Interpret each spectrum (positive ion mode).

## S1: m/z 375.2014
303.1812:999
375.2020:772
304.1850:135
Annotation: Ion C16H32NaO8+, likely [M+Na]+ of C16H32O8; structure open. This scan alone may not settle the call. tR 3.9 min.
Possible structures for C16H32O8 [M+Na]+ (probability): 0.08 CCCOCCOCCOCCOCCOCCOCCC(=O)O; 0.06 CC(C)OCCOCCOCCOCCOCCOCCC(=O)O; 0.86 something else

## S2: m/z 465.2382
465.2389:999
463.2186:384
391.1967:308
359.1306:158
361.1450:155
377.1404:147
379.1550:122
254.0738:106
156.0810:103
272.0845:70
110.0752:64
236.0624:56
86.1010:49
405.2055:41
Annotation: Tentative composition C25H34N2NaO5+. Another ion of the same compound would help confirm this. tR 3.9 min.

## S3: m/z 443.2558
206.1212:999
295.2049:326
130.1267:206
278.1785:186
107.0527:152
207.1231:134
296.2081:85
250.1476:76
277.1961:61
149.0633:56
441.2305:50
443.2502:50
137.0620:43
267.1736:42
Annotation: Tentative composition C25H35N2O5+. This scan alone may not settle the call. Much of the strong signal is not assigned to this ion. tR 3.9 min.

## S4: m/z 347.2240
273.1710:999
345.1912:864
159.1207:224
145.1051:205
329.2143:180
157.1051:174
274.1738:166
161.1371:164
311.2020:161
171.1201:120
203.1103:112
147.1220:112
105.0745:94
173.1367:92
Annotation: Tentative composition C21H31O4+. Another ion of the same compound would help confirm this. Much of the strong signal is not assigned to this ion. tR 4.0 min.

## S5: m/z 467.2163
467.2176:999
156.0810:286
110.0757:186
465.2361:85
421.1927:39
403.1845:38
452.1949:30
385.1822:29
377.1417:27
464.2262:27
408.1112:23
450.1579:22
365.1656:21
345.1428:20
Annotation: Tentative composition C24H32N2NaO6+. Another ion of the same compound would help confirm this. tR 4.0 min.
Assigned peaks: 156.0810 C11H10N+; 345.1428 C16H22N2NaO5+; 403.1845 C19H28N2NaO6+ (loss of C5H4); 452.1949 C23H29N2NaO6+•; 467.2176 precursor

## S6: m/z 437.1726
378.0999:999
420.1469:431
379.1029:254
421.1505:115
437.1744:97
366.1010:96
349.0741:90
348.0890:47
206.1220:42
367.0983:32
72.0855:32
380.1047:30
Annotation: Neutral losses: NH3 to 420.1469, C3H9N to 378.0999. Formula candidates: C16H29N4O8S+ (72% of fragment height). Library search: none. tR 4.0 min.

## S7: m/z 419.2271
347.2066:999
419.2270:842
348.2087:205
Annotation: Ion C18H36NaO9+, likely [M+Na]+ of C18H36O9; structure open. Likely class: Carboxylic acids and derivatives. tR 4.0 min.
Possible structures for C18H36O9 [M+Na]+ (probability): 0.06 CCCOCCOCCOCCOCCOCCOCCOCCC(=O)O; 0.04 O=C(O)CCOCCCOCCCOCCCOCCCOCC(O)CO (in silico); 0.04 CC(C)OCCOCCOCCOCCOCCOCCOCCC(=O)O; 0.03 COCCOCCOCCOCCOCCCOCCCOCCC(=O)O (in silico); 0.83 something else

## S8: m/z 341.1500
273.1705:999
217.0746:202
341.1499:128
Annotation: Tentative composition C17H22N2NaO4+. Another ion of the same compound would help confirm this. Much of the strong signal is not assigned to this ion. tR 4.1 min.

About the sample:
Organism: Mus musculus
Instrument: impact
Run details: material: feces; health: Chagas disease (infected); latitude and longitude as deposited: 32.84 N, 117.26 W; infection phase: post; treatment: Trypanosoma cruzi infection (CL+Luc); method: LC-MS C18 positive ESI, maXis Impact; time: day 21 post-infection; extract: 50% methanol
Keywords: Chagas, fecal, Trypanosoma cruzi
Repository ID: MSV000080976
